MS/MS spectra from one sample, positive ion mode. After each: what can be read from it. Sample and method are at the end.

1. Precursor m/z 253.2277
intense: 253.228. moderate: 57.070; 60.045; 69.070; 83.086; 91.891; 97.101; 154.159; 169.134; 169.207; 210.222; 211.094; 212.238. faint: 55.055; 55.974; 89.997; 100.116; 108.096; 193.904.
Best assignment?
Tentative composition C15H29N2O+. This scan alone may not settle the call. (p = 0.83). RT = 5.3 min.
Peaks:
253.228 = precursor
210.222 = C14H28N+ (loss of HNCO)
169.134 = C9H17N2O+ (loss of C6H12)
154.159 = C10H20N+ (loss of C5H9NO)
97.101 = C7H13+
83.086 = C6H11+
69.070 = C5H9+
60.045 = C2H6NO+
57.070 = C4H9+
55.055 = C4H7+

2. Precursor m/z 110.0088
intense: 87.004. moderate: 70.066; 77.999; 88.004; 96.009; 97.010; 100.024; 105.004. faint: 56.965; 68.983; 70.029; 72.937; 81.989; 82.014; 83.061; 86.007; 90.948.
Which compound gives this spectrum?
Probably not a sample metabolite as such: magnesium adduct ion, MgC3H4NO2+. (p = 0.94). RT = 5.3 min

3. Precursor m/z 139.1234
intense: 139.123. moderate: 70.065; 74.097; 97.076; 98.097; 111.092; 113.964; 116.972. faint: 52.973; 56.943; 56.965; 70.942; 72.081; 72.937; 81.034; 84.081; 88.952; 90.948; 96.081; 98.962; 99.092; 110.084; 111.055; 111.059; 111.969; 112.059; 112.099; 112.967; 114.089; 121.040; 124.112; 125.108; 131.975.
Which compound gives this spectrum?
Tentative composition C8H15N2+. This scan alone may not settle the call. RT = 5.4 min

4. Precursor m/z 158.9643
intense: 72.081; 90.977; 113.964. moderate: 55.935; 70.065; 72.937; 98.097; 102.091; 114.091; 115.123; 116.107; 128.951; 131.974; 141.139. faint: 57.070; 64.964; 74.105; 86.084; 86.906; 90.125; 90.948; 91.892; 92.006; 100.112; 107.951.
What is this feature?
Reads as inorganic or metal-containing ion. This scan alone may not settle the call. (p = 0.78). RT = 5.4 min

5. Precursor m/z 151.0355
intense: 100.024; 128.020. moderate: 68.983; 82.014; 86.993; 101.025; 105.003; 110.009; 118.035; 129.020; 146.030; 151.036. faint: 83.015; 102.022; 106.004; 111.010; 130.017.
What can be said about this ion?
Probably not a sample metabolite as such: magnesium adduct ion, MgC5H7N2O2+. (p = 0.79). RT = 5.4 min

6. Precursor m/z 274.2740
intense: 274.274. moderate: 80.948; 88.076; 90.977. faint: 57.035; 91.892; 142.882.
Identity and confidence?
Ion formula C16H36NO2+; adduct and structure open. This scan alone may not settle the call. RT = 5.4 min

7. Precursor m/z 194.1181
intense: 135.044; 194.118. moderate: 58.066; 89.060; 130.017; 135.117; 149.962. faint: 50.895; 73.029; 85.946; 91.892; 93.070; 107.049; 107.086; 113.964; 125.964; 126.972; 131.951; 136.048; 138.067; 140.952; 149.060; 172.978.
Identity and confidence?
Tentative composition C11H16NO2+. (p = 0.62). RT = 5.4 min.
Peaks:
194.118 = precursor
149.060 = C9H9O2+ (loss of C2H7N)
135.117 = C10H15+ (loss of CHNO2)
135.044 = C8H7O2+ (loss of C3H9N)
107.086 = C8H11+ (loss of C3H5NO2)
107.049 = C7H7O+ (loss of C4H9NO)
93.070 = C7H9+
58.066 = C3H8N+
Chance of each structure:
(3-carboxyphenyl)methyl-trimethylazanium, C[N+](C)(C)Cc1cccc(C(=O)O)c1 as [M]+ (0.34)
(4-carboxyphenyl)methyl-trimethylazanium, C[N+](C)(C)Cc1ccc(C(=O)O)cc1 as [M]+ (0.12)
1,3-Benzodioxolylbutanamine, CCC(N)Cc1ccc2c(c1)OCO2 as [M+H]+ (0.05)
none of these (0.49)

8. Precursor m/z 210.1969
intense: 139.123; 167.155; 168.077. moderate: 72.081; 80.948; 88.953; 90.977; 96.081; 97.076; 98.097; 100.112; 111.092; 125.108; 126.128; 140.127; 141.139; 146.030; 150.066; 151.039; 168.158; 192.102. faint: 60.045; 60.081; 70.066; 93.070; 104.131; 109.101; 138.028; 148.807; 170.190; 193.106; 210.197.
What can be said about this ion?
Tentative composition C12H24N3+. (p = 0.58). RT = 5.5 min.
Peaks:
210.197 = precursor
167.155 = C10H19N2+ (loss of C2H5N)
141.139 = C8H17N2+ (loss of C4H7N)
139.123 = C8H15N2+ (loss of C4H9N)
126.128 = C8H16N+ (loss of C4H8N2)
125.108 = C7H13N2+ (loss of C5H11N)
111.092 = C6H11N2+ (loss of C6H13N)
100.112 = C6H14N+
98.097 = C6H12N+
97.076 = C5H9N2+
96.081 = C6H10N+
72.081 = C4H10N+

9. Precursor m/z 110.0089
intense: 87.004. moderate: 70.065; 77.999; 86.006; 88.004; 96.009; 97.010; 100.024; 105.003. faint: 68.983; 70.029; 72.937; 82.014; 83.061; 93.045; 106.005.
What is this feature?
Probably not a sample metabolite as such: magnesium adduct ion, MgC3H4NO2+. (p = 0.94). RT = 5.5 min

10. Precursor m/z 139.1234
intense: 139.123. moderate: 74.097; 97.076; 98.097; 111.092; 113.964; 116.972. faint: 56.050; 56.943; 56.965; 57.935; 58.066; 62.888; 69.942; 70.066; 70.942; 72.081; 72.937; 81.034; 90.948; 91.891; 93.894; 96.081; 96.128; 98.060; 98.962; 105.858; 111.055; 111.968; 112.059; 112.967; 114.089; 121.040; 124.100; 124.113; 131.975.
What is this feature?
Tentative composition C8H15N2+. This scan alone may not settle the call. RT = 5.5 min

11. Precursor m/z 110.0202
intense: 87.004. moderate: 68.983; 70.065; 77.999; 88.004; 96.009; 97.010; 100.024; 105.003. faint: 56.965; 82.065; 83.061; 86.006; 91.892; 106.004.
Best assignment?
Probably not a sample metabolite as such: magnesium adduct ion, MgC2H4N3O+. (p = 0.91). RT = 5.5 min

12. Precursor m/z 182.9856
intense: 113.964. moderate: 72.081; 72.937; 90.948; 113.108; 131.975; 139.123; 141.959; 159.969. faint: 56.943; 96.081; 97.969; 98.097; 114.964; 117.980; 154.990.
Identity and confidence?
Reads as inorganic or metal-containing ion. (p = 0.80). RT = 5.6 min

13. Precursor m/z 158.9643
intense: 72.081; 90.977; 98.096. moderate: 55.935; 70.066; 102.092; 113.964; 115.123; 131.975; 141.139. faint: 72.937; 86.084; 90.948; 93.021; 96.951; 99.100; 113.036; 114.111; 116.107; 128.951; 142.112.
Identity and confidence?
Reads as inorganic or metal-containing ion. This scan alone may not settle the call. (p = 0.78). RT = 5.6 min

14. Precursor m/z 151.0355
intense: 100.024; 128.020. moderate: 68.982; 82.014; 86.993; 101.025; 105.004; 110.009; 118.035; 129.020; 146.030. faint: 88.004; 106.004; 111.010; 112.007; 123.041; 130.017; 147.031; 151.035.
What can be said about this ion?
Probably not a sample metabolite as such: magnesium adduct ion, MgC5H7N2O2+. (p = 0.79). RT = 5.6 min

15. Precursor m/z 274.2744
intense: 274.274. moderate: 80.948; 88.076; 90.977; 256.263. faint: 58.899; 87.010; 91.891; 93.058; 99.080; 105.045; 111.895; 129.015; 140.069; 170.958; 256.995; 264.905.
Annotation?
Tentative composition C16H36NO2+. RT = 5.6 min

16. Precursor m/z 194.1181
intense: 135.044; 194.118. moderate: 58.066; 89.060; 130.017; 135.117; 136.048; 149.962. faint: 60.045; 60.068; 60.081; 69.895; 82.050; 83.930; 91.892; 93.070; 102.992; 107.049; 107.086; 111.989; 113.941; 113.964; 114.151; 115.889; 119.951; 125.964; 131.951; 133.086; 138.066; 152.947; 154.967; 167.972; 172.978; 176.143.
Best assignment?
Tentative composition C11H16NO2+. (p = 0.62). RT = 5.6 min.
Peaks:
194.118 = precursor
135.117 = C10H15+ (loss of CHNO2)
135.044 = C8H7O2+ (loss of C3H9N)
107.086 = C8H11+ (loss of C3H5NO2)
93.070 = C7H9+
60.045 = C2H6NO+
58.066 = C3H8N+
Chance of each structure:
(3-carboxyphenyl)methyl-trimethylazanium, C[N+](C)(C)Cc1cccc(C(=O)O)c1 as [M]+ (0.34)
(4-carboxyphenyl)methyl-trimethylazanium, C[N+](C)(C)Cc1ccc(C(=O)O)cc1 as [M]+ (0.12)
1,3-Benzodioxolylbutanamine, CCC(N)Cc1ccc2c(c1)OCO2 as [M+H]+ (0.05)
none of these (0.49)

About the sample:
Source: Homo sapiens
Acquired on: Q Exactive
Material: serum
Data set: U19 T1000 Serum Untargeted Metabolomics
